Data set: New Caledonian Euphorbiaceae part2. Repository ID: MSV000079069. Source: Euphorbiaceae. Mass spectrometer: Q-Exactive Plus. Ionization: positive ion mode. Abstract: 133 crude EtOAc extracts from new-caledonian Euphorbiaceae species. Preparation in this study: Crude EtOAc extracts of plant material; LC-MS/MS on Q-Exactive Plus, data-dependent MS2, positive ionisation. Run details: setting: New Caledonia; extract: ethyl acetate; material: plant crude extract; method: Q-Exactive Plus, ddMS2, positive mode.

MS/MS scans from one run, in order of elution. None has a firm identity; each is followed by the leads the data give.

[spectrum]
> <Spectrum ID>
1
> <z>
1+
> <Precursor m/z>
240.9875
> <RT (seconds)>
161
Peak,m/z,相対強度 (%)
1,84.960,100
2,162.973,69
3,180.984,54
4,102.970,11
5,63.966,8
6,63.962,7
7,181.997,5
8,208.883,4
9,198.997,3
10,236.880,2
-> Reads as inorganic or metal-containing ion.

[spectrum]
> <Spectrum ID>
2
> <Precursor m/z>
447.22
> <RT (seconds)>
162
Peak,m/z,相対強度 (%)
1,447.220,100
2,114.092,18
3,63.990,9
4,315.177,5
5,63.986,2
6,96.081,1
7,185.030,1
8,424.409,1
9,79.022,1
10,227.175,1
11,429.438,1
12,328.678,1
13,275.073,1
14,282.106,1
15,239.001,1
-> Fragments with one fitting formula: 114.092 C6H12NO+, 96.081 C6H10N+. No confident formula. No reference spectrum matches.

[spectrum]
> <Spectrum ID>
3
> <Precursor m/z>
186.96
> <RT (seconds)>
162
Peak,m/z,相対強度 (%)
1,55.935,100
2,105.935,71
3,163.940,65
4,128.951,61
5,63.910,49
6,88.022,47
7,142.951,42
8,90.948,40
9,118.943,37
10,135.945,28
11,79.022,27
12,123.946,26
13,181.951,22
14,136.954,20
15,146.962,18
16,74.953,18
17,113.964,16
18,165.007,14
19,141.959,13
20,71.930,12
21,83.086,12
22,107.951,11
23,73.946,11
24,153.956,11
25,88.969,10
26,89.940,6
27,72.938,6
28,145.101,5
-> Reads as inorganic or metal-containing ion.

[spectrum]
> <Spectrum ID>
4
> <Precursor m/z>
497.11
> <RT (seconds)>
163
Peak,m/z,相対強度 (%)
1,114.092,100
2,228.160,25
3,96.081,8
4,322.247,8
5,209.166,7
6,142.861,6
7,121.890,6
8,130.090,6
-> Fragments with one fitting formula: 114.092 C6H12NO+, 96.081 C6H10N+. No confident formula. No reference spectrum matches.

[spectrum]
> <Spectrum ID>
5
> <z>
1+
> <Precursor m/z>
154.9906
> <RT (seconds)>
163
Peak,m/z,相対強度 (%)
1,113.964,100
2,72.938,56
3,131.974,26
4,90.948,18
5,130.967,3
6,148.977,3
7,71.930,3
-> Reads as inorganic or metal-containing ion.

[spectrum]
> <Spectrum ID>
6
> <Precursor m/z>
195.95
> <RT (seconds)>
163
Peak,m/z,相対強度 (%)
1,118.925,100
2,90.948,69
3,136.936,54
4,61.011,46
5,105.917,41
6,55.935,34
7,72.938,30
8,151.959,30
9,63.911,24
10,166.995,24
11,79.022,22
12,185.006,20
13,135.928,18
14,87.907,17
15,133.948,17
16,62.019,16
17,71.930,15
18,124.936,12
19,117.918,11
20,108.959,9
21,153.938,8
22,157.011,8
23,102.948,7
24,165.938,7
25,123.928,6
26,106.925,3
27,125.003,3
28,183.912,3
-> Reads as inorganic or metal-containing ion.

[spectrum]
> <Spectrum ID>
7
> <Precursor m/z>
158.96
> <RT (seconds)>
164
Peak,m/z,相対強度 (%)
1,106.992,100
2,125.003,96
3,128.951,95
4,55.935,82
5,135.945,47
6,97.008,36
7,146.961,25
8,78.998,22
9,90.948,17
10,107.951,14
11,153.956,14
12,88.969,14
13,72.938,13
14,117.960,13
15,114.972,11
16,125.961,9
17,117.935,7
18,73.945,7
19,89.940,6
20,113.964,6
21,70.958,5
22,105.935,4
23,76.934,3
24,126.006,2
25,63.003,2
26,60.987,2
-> Reads as inorganic or metal-containing ion.

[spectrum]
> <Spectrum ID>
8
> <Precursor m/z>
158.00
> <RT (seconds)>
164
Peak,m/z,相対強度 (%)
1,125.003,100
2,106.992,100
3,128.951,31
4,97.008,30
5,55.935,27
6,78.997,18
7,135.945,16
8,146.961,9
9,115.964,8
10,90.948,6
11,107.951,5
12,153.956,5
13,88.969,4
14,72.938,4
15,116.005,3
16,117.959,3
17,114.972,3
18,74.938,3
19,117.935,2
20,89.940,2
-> Reads as inorganic or metal-containing ion.
